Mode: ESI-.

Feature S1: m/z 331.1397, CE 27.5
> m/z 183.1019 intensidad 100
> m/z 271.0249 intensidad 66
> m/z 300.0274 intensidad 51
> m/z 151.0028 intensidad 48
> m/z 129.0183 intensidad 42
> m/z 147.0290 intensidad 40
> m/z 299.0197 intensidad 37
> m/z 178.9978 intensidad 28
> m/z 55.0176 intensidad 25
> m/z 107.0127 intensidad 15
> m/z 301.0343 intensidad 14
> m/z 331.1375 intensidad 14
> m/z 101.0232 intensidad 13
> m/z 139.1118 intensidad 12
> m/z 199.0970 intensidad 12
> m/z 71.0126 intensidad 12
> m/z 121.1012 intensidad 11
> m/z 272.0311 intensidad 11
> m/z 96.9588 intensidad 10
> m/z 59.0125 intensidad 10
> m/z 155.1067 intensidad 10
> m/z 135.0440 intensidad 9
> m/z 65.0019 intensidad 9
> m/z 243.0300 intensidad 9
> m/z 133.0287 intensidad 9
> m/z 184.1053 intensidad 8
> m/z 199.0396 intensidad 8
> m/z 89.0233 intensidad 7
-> The ion is C15H23O8-.

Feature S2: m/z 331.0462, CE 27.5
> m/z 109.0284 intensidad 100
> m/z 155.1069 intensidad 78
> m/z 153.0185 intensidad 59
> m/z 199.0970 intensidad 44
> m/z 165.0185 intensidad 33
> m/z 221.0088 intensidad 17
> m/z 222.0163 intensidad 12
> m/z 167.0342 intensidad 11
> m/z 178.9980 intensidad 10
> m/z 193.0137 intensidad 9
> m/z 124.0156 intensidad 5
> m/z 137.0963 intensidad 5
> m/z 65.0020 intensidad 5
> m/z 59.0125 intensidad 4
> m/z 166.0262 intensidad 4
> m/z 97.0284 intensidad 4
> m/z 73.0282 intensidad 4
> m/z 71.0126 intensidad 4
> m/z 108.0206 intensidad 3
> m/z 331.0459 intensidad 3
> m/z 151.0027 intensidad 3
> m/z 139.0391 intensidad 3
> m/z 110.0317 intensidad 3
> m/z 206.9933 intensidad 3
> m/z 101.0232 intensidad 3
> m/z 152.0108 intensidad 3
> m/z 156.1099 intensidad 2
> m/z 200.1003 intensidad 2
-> Tentative composition C16H11O8-.

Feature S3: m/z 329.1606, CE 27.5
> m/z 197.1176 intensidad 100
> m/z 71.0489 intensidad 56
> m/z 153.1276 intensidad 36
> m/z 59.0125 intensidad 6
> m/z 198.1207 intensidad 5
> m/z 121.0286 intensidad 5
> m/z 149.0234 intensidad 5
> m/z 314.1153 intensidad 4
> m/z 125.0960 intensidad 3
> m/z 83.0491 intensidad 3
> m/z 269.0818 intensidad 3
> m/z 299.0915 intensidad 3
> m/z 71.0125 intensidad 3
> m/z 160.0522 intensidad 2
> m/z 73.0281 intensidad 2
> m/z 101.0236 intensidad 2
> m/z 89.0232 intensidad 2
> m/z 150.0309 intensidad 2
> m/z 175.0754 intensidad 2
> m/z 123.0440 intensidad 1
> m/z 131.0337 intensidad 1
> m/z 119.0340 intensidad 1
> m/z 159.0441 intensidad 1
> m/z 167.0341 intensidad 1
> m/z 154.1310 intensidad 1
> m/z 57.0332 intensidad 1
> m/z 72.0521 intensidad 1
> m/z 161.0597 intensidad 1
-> Mass differences fit C5H8O4 to 197.1176, C6H8O6 to 153.1276.

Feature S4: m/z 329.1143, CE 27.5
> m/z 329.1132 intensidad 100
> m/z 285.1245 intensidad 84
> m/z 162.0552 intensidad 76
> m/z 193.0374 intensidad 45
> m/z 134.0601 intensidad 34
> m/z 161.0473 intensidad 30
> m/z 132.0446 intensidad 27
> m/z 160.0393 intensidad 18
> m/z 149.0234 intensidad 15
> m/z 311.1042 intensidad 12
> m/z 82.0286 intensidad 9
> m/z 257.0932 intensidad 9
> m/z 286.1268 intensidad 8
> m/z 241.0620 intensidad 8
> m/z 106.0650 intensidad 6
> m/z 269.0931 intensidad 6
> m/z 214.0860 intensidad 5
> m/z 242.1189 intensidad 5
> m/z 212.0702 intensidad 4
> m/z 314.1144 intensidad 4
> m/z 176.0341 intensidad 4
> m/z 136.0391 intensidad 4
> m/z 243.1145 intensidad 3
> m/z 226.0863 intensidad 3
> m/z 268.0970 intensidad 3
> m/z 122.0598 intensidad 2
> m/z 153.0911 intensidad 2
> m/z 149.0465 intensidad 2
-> Mass differences fit H2O to 311.1042, CO2 to 285.1245.

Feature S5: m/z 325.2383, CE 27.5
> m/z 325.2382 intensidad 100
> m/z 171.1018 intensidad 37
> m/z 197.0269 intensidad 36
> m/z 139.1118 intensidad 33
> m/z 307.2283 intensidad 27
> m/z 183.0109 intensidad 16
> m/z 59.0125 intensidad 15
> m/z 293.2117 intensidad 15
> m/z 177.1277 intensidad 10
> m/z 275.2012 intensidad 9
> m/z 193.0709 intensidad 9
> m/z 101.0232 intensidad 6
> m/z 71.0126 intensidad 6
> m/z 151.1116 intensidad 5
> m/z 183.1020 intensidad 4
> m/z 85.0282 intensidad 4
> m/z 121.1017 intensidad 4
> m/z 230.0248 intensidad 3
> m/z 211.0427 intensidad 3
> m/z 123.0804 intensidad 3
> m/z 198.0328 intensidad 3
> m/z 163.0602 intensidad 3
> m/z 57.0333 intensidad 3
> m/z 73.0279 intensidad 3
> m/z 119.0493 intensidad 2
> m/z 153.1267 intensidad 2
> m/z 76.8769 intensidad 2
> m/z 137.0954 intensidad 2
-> Mass differences fit H2O to 307.2283, CH4O to 293.2117.

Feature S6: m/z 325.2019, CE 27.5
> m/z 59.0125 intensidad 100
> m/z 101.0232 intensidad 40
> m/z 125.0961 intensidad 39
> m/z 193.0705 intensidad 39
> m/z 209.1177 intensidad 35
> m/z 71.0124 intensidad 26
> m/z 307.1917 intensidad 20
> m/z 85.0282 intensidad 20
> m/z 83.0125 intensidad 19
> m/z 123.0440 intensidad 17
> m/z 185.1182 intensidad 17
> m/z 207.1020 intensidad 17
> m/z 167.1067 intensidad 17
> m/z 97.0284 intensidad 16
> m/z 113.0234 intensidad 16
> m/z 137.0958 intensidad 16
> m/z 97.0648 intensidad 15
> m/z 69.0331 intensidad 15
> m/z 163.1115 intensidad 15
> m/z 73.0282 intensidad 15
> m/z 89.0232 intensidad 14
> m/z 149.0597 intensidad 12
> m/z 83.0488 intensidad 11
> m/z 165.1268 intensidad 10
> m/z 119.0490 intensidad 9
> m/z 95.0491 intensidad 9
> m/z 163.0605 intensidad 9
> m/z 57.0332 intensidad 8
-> The ion is C18H29O5-.

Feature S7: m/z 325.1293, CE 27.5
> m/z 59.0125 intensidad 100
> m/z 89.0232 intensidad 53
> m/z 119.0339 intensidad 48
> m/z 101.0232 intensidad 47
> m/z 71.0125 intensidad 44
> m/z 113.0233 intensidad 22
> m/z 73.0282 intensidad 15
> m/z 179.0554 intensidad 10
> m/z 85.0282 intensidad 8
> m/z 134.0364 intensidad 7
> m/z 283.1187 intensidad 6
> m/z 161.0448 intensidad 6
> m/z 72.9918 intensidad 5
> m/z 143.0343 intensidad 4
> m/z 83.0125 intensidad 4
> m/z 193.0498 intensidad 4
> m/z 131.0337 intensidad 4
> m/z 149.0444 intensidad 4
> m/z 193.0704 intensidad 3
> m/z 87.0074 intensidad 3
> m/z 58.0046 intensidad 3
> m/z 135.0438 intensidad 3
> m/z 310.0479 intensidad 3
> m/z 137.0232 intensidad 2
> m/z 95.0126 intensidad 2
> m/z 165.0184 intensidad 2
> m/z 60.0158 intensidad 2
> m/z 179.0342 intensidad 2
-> Tentative composition C16H21O7-. The call may need more than this one scan.

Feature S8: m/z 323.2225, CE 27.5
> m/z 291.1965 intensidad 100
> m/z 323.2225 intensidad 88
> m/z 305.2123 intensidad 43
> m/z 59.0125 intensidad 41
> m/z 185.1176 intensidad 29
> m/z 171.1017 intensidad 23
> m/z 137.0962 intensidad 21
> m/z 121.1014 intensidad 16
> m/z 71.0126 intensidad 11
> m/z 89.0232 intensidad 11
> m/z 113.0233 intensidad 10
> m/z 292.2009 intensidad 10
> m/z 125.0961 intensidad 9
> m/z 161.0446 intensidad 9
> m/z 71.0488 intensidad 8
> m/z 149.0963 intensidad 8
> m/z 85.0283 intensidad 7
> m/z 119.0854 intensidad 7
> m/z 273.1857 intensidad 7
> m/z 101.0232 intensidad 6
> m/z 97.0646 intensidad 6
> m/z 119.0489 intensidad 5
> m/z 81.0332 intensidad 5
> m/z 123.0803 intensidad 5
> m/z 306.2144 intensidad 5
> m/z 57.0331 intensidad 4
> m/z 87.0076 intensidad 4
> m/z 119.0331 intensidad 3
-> Mass differences fit H2O to 305.2123, CH4O to 291.1965.

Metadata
Organism listed for the study: Liriodendron chinense
Mass spectrometer: Q Exactive
Study: Reference metabolome of Liriodendron chinense, several tissues, redundant spectra removed
